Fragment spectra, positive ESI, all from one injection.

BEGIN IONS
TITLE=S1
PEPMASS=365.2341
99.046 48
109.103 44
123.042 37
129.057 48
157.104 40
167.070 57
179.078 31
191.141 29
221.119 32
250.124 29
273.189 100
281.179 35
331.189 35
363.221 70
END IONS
Ion formula probably C21H33O5+. This scan alone may not settle the call. Some main peaks are unassigned, so the spectrum may be mixed. RT = 4.5 min

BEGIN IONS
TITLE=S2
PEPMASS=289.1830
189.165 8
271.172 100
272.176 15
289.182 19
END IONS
Ion C15H29O3S+, likely [M+H]+ of C15H28O3S; structure open. This scan alone may not settle the call. Estimated probability 0.73. RT = 4.5 min.
Peak formulas, by exact mass: 289.182 = precursor; 271.172 = C15H27O2S+ (loss of H2O); 189.165 = C14H21+

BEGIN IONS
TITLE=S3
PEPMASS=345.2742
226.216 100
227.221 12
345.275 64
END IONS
Tentatively CCCCCCCCCCCC(=O)NCCN(CCO)CC(=O)O or a related isomer (C18H36N2O4, [M+H]+). This scan alone may not settle the call. Estimated probability 0.62. RT = 4.5 min.
Peak formulas, by exact mass: 345.275 = precursor; 226.216 = C14H28NO+
Ranked candidates for C18H36N2O4 [M+H]+: CCCCCCCCCCCC(=O)NCCN(CCO)CC(=O)O, p=0.62; other, p=0.38

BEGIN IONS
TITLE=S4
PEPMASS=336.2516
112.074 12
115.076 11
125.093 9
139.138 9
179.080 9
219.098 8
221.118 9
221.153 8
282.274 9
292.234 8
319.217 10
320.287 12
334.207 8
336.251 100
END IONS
Ion formula probably C20H34NO3+. This scan alone may not settle the call. RT = 4.7 min

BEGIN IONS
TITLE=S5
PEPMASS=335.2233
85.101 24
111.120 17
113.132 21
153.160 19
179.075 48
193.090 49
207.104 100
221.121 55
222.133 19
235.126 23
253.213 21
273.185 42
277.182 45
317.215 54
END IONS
Ion formula probably C20H31O4+. This scan alone may not settle the call. RT = 4.8 min

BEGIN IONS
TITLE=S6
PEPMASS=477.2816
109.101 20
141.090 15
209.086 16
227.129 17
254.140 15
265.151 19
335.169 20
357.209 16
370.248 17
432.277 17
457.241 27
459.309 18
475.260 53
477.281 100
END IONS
By mass alone: 109.101 C8H13+. Formula: undetermined. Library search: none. RT = 4.4 min

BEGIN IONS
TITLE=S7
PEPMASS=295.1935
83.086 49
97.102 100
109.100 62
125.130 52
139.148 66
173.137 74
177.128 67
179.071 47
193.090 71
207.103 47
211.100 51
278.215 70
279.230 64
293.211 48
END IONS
Ion formula probably C14H31O4S+. RT = 4.8 min

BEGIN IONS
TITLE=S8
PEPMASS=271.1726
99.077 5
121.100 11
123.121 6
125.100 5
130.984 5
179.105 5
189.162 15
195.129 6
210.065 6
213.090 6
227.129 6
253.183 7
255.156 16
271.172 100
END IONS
Ion formula probably C15H27O2S+. Another ion of the same compound would help confirm this. RT = 4.5 min

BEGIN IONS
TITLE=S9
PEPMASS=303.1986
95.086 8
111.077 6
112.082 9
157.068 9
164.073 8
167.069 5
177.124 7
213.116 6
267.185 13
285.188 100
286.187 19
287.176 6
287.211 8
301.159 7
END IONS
Losses from the precursor: H2O to 285.188. By mass alone: 95.086 C7H11+. Formula: undetermined. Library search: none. RT = 4.8 min

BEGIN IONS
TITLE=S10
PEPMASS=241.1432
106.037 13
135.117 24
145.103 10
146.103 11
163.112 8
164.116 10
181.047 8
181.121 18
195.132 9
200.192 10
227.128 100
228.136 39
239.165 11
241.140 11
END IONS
Ion formula probably C13H21O4+. Estimated probability 0.64. RT = 4.6 min.
Peak formulas, by exact mass: 227.128 = C12H19O4+ (loss of CH2); 181.121 = C11H17O2+ (loss of C2H4O2); 163.112 = C11H15O+ (loss of C2H6O3); 135.117 = C10H15+
Ranked candidates for C13H20O4 [M+H]+: COC(=O)CCC12CCC(C(=O)O)(CC1)CC2, p=0.05; COC(=O)C1C(C(=O)O)C2CCC1(C)C2(C)C, p=0.05; other, p=0.90

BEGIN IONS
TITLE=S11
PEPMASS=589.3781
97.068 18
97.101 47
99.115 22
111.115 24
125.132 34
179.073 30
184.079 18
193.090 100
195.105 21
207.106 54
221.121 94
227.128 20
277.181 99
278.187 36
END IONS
Ion formula probably C28H61O8S2+. Another ion of the same compound would help confirm this. Estimated probability 0.68. RT = 4.8 min.
Peak formulas, by exact mass: 227.128 = C12H19O4+; 221.121 = C10H21O3S+; 207.106 = C9H19O3S+; 195.105 = C8H19O3S+; 193.090 = C8H17O3S+; 179.073 = C7H15O3S+; 125.132 = C9H17+; 97.101 = C7H13+

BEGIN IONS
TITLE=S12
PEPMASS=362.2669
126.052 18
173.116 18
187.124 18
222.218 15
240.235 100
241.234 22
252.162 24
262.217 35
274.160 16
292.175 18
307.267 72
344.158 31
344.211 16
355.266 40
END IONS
Ion formula probably C22H36NO3+. Some main peaks are unassigned, so the spectrum may be mixed. RT = 4.6 min

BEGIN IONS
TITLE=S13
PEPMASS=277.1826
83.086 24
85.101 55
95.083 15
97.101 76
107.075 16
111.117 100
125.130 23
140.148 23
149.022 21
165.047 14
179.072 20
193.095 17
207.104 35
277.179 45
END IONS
Ion formula probably C14H29O3S+. Estimated probability 0.58. RT = 4.8 min.
Peak formulas, by exact mass: 207.104 = C9H19O3S+ (loss of C5H10); 179.072 = C7H15O3S+ (loss of C7H14); 111.117 = C8H15+; 97.101 = C7H13+; 85.101 = C6H13+; 83.086 = C6H11+

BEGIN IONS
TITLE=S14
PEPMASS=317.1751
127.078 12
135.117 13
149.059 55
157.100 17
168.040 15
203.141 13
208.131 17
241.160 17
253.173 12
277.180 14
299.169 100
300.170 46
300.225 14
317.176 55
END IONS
Ion formula probably C19H25O4+. Estimated probability 0.63. RT = 4.8 min.
Peak formulas, by exact mass: 317.176 = precursor; 241.160 = C17H21O+ (loss of C2H4O3); 203.141 = C14H19O+; 157.100 = C12H13+; 149.059 = C9H9O2+; 135.117 = C10H15+

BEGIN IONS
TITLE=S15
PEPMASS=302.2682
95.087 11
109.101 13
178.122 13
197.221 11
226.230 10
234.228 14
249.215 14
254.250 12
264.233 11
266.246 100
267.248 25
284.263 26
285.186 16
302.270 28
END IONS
Ion C17H36NO3+, likely [M+H]+ of C17H35NO3; structure open. RT = 4.7 min

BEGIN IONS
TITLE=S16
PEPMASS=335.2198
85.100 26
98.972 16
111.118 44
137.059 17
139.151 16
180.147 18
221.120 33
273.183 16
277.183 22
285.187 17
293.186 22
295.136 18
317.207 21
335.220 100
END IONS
Ion formula C20H31O4+; adduct and structure open. This scan alone may not settle the call. RT = 4.7 min

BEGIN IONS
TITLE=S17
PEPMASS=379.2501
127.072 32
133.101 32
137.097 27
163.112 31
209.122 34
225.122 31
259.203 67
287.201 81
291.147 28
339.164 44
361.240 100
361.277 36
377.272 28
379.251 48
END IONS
Ion formula probably C22H35O5+. This scan alone may not settle the call. Some main peaks are unassigned, so the spectrum may be mixed. RT = 4.7 min

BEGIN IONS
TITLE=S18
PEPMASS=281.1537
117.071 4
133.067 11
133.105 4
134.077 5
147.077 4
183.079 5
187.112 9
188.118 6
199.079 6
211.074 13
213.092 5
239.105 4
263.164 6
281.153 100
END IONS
Ion formula C19H21O2+; adduct and structure open. RT = 4.6 min

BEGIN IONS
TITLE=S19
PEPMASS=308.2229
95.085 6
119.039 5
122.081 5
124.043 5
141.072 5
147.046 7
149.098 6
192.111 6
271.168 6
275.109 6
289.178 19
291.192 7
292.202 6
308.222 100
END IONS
Ion formula C18H30NO3+; adduct and structure open. This scan alone may not settle the call. RT = 4.8 min

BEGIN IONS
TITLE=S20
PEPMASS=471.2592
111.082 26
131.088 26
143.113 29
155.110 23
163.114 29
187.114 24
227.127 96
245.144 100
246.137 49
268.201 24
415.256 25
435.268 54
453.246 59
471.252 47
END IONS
Losses from the precursor: H2O to 453.246. Formula: undetermined. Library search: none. RT = 4.7 min

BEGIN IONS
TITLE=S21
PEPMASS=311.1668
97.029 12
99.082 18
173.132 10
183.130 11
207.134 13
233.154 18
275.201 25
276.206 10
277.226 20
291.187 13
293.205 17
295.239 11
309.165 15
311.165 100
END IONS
Ion formula probably C15H28NaO3S+. Another ion of the same compound would help confirm this. RT = 4.5 min

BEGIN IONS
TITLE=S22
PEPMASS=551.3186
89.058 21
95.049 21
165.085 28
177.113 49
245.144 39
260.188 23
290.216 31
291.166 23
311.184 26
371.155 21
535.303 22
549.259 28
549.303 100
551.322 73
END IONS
Formula: undetermined. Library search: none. RT = 4.5 min

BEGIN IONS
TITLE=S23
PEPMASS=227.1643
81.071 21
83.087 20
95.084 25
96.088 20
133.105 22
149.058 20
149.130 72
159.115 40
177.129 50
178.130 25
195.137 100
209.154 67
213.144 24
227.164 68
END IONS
Ion C13H23O3+, likely [M+H]+ of C13H22O3; structure open. RT = 4.8 min

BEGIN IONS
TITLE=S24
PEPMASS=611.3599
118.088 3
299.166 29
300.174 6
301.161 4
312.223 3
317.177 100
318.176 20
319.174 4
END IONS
Ion formula probably C28H60NaO8S2+. Estimated probability 0.67. RT = 4.8 min

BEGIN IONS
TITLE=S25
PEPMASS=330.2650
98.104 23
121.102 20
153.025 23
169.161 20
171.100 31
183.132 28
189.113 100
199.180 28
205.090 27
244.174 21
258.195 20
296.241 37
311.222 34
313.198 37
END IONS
By mass alone: 121.102 C9H13+. Formula: undetermined. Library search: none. RT = 4.7 min

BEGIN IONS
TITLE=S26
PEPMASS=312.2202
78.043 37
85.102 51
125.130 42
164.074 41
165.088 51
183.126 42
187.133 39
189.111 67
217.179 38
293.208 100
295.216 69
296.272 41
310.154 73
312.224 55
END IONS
Ion formula probably C14H34NO4S+. Another ion of the same compound would help confirm this. Some main peaks are unassigned, so the spectrum may be mixed. RT = 4.8 min

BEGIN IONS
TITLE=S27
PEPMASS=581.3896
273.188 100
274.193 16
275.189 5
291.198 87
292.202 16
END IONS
Ion formula probably C30H61O6S2+. Estimated probability 0.84. RT = 4.7 min.
Peak formulas, by exact mass: 291.198 = C15H31O3S+; 273.188 = C15H29O2S+

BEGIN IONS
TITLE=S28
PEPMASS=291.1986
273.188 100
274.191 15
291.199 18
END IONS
Ion C15H31O3S+, likely [M+H]+ of C15H30O3S; structure open. Estimated probability 0.78. RT = 4.8 min.
Peak formulas, by exact mass: 291.199 = precursor; 273.188 = C15H29O2S+ (loss of H2O)

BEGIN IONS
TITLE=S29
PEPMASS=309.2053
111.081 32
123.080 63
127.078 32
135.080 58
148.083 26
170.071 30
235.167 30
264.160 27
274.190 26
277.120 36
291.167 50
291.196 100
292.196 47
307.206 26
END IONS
Ion formula C18H29O4+; adduct and structure open. RT = 4.6 min

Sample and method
Organism or sample type: Homo sapiens
Mass spectrometer: maXis
Preparation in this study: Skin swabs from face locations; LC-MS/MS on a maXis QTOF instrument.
Treatment: Colgate facial cleanser
Time: day 1, 4 hours after first use
Material: facial skin swab
Data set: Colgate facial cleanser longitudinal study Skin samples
